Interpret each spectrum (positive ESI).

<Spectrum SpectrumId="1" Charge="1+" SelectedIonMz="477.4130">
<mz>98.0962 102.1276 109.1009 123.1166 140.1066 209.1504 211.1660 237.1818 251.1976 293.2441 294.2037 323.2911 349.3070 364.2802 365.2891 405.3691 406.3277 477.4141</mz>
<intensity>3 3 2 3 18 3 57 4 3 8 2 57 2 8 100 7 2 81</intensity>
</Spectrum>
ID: Formula candidates: C28H53N4O2+ (score 0.10, explains 100%). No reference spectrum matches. Retention time: 1494 s.

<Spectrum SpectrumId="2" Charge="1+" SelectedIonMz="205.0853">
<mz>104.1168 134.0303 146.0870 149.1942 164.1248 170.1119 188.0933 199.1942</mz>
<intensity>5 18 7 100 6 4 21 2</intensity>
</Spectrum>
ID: Composition C12H13O3+; not identified further. This scan alone may not settle the call. Much of the strong signal is not assigned to this ion. Retention time: 1498 s.

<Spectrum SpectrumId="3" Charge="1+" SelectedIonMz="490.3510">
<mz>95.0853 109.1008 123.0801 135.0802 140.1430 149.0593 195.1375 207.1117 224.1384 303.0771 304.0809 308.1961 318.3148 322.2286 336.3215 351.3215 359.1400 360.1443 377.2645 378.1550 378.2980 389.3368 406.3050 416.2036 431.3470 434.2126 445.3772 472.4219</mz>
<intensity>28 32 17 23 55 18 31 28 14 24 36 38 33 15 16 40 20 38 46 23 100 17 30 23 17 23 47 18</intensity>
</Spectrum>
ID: Small ions: 140.1430 C9H18N+, 109.1008 C8H13+, 95.0853 C7H11+. No formula scored well. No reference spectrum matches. Retention time: 1499 s.

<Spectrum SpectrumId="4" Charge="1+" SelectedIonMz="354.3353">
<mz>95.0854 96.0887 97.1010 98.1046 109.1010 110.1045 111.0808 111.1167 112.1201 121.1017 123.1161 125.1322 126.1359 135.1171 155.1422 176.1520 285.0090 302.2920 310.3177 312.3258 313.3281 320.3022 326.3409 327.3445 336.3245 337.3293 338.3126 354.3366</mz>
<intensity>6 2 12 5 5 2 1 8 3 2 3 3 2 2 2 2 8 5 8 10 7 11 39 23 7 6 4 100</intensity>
<ann>"C7H11+" "" "C7H13+" "" "C8H13+" "" "" "C8H15+" "" "C9H13+" "C9H15+" "C9H17+" "" "C10H15+" "" "" "" "" "" "C20H42NO+ (C2H2O lost)" "" "" "C21H44NO+ (CO lost)" "" "C22H42NO+ (H2O lost)" "" "" "C22H44NO2+ precursor"</ann>
</Spectrum>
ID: Tentative composition C22H44NO2+. Another ion of the same compound would help confirm this. Retention time: 1506 s.

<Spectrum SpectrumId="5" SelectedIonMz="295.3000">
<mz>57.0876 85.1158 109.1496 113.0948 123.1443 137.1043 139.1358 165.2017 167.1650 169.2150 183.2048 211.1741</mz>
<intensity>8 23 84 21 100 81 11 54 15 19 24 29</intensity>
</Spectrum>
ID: Tentative composition C20H39O+. This scan alone may not settle the call. Much of the strong signal is not assigned to this ion. Retention time: 1509 s.

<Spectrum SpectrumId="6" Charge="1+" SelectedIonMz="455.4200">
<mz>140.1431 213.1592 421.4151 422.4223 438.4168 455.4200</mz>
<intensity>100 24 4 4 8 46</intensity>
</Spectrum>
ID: Small ions: 140.1431 C9H18N+. Formula candidates: C27H55N2O3+ (score 0.35, explains 96%). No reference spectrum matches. Retention time: 1510 s.

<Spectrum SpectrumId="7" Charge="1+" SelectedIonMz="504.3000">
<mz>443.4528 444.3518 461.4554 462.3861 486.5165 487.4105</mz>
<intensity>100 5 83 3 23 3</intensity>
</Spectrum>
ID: Composition C23H48NNaO7P+; not identified further. This scan alone may not settle the call. Much of the strong signal is not assigned to this ion. Retention time: 1511 s.

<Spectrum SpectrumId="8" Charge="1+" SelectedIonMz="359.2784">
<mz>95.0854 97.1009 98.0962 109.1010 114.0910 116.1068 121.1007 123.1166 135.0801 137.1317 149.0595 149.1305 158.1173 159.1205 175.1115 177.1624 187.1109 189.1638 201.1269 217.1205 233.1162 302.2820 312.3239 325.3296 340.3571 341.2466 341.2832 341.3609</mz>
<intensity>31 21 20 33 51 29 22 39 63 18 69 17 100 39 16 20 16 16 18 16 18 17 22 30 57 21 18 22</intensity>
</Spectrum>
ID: Small ions: 137.1317 C10H17+, 123.1166 C9H15+, 121.1007 C9H13+, 109.1010 C8H13+, 98.0962 C6H12N+, 97.1009 C7H13+, 95.0854 C7H11+. No formula scored well. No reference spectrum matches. Retention time: 1511 s.

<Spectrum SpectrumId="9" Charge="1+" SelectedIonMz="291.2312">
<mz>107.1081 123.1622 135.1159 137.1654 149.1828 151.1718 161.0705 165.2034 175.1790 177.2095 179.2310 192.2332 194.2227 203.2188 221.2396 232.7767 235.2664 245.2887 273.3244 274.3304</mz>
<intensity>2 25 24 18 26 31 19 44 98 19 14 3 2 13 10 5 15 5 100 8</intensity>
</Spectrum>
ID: Composition C19H31O2+; not identified further. This scan alone may not settle the call. Much of the strong signal is not assigned to this ion. Retention time: 1514 s.

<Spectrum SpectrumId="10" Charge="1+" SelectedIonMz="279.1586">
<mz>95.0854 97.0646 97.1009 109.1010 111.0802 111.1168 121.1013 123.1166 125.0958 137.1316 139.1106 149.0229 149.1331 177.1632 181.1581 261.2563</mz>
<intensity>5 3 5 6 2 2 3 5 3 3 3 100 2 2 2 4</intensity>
<ann>"C7H11+" "" "C7H13+" "C8H13+" "" "" "" "C9H15+" "" "" "" "C8H5O3+" "" "" "" ""</ann>
</Spectrum>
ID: Likely formula C16H22O4 ([M+H]+, ion C16H23O4+). Retention time: 1516 s.
Structure candidates for C16H22O4 [M+H]+, most likely first: Dibutyl phthalate, CCCCOC(=O)c1ccccc1C(=O)OCCCC (0.30); Diisobutyl phthalate, CC(C)COC(=O)c1ccccc1C(=O)OCC(C)C (0.07); MEHP, CCCCC(CC)COC(=O)c1ccccc1C(=O)O (0.05); something else (0.58)

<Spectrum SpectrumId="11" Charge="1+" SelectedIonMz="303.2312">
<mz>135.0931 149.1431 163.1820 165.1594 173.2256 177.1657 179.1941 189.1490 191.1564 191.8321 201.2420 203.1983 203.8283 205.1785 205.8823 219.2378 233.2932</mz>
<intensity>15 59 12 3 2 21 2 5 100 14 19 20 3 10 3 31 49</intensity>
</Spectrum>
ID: Composition C20H31O2+; not identified further. This scan alone may not settle the call. Much of the strong signal is not assigned to this ion. Retention time: 1516 s.

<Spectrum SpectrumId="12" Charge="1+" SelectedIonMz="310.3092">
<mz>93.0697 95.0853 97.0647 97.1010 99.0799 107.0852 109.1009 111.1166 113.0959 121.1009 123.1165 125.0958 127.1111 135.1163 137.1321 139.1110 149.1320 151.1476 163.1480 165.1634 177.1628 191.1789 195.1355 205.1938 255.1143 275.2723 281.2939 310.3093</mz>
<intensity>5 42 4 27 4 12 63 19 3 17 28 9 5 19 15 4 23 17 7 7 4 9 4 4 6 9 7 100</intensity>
<ann>"C7H9+" "C7H11+" "C6H9O+" "C7H13+" "C6H11O+" "C8H11+" "C8H13+" "C8H15+" "C7H13O+" "C9H13+" "C9H15+" "C8H13O+" "C8H15O+" "C10H15+" "C10H17+" "C9H15O+" "C11H17+" "C11H19+" "C12H19+" "C12H21+" "" "" "" "" "" "C20H35+ (H2O + NH3 lost)" "" "C20H40NO+ precursor"</ann>
</Spectrum>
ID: Tentative composition C20H40NO+. Retention time: 1518 s.

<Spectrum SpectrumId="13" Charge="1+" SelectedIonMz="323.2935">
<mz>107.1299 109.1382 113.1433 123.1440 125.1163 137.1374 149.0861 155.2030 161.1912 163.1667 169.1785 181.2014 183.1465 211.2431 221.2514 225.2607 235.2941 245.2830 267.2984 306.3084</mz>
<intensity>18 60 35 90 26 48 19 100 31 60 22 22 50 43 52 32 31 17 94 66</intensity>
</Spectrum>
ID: Tentative composition C21H39O2+. This scan alone may not settle the call. Much of the strong signal is not assigned to this ion. Retention time: 1522 s.

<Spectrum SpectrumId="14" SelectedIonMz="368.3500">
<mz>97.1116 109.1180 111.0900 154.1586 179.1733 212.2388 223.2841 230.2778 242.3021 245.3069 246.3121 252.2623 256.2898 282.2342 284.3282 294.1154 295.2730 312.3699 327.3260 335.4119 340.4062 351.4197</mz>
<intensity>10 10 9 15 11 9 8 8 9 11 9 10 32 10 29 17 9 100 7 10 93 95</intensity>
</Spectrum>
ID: Tentative composition C23H46NO2+. This scan alone may not settle the call. Much of the strong signal is not assigned to this ion. Retention time: 1523 s.

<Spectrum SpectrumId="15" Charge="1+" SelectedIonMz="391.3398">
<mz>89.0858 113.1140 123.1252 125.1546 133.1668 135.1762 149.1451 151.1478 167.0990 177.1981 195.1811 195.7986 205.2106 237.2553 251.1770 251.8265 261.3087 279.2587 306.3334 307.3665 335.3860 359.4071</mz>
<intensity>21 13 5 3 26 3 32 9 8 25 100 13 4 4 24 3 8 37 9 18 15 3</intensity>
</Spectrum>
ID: Composition C22H47O5+; not identified further. This scan alone may not settle the call. Much of the strong signal is not assigned to this ion. Retention time: 1528 s.

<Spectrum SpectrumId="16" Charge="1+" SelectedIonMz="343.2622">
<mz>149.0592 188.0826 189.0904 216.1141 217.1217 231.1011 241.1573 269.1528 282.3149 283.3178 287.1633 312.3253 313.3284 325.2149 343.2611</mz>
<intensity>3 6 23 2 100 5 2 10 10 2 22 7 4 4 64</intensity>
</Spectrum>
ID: Formula candidates: C23H35O2+ (score 0.41, explains 48%). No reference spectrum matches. Retention time: 1530 s.

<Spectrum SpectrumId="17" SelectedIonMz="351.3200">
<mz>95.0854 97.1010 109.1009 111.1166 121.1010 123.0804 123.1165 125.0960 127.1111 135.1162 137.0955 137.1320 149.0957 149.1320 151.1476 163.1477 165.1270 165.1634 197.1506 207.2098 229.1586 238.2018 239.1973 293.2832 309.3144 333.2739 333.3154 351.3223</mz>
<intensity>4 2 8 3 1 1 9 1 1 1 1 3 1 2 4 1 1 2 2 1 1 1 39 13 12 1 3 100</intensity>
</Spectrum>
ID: Small ions: 151.1476 C11H19+, 137.1320 C10H17+, 123.1165 C9H15+, 111.1166 C8H15+, 109.1009 C8H13+, 97.1010 C7H13+, 95.0854 C7H11+. No formula scored well. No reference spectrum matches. Retention time: 1536 s.

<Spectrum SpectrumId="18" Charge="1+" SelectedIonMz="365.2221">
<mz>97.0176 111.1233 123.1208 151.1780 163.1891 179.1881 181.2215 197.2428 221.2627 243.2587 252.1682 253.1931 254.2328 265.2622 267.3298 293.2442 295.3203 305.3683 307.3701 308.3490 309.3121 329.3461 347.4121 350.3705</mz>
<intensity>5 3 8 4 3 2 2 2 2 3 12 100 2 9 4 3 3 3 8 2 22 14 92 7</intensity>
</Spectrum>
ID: Composition C23H29N2O2+; not identified further. This scan alone may not settle the call. Retention time: 1540 s.

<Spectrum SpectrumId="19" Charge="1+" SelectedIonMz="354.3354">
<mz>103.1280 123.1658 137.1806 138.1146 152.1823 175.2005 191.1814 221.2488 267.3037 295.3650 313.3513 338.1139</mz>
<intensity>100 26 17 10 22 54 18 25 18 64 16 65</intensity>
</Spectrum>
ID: Tentative composition C22H44NO2+. Much of the strong signal is not assigned to this ion. Retention time: 1540 s.

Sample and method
Sample origin: Homo sapiens
Mass spectrometer: LTQ Orbitrap Velos
Time: 24 h
Method: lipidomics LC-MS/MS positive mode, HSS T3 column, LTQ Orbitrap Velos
Treatment: icMERS-CoV infection
Material: primary human airway epithelial cells
Dataset: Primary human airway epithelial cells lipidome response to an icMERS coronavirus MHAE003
